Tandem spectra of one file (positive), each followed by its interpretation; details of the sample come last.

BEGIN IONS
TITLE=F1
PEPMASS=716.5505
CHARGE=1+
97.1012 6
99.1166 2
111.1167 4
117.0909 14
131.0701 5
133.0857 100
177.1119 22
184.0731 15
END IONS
Tentatively CCCCCCCCCCCCCCOCCOCCOCCOCCOCCOCCOCCOCCOCCOCCOCCO or a related isomer (C36H74O12, [M+NH4]+). Class: Organooxygen compounds. Observed at 19.2 min.
Peak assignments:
- 97.1012 C7H13+
- 111.1167 C8H15+
- 117.0909 C6H13O2+
- 131.0701 C6H11O3+
- 133.0857 C6H13O3+
- 177.1119 C8H17O4+
- 184.0731 C9H12O4+•
Structure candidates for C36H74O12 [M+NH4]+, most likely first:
- 52% CCCCCCCCCCCCCCOCCOCCOCCOCCOCCOCCOCCOCCOCCOCCOCCO
- 48% other

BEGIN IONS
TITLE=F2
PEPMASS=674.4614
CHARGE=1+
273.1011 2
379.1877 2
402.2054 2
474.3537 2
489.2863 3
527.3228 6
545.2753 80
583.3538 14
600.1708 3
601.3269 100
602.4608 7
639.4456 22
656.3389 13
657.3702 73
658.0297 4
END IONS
Best ion formula, uncertain: C39H64NO8+. This scan alone may not settle the call. Much of the strong signal is not assigned to this ion. Observed at 19.3 min.

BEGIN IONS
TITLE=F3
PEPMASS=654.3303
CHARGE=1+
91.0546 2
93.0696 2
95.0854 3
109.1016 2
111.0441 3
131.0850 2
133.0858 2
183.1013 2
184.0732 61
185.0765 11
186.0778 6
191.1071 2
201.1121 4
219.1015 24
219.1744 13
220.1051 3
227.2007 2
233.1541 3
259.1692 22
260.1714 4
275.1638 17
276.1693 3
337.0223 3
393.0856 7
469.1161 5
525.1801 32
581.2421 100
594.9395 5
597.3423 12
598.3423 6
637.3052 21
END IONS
Best ion formula, uncertain: C33H54NO8P2+. This scan alone may not settle the call. Observed at 19.3 min.
Peak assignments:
- 184.0732 C5H15NO4P+
- 201.1121 C10H17O4+
- 219.1015 C13H15O3+
- 219.1744 C15H23O+
- 259.1692 C17H23O2+
- 275.1638 C17H23O3+
- 393.0856 C15H23O8P2+
- 469.1161 C21H27O8P2+
- 525.1801 C25H35O8P2+
- 581.2421 C29H43O8P2+ (loss of C4H11N)
- 598.3423 C31H54NO6P2+ (loss of C2O2)
- 637.3052 C33H51O8P2+ (loss of NH3)

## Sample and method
Species: Homo sapiens
MS platform: LTQ Orbitrap Velos
Preparation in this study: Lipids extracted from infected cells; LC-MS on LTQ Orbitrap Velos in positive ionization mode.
Material: cells
Dose: MOI 5
Method: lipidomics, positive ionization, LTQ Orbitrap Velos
Strain: 2B4
Treatment: icSARS-CoV infection
Time: 48 h post-infection
Project: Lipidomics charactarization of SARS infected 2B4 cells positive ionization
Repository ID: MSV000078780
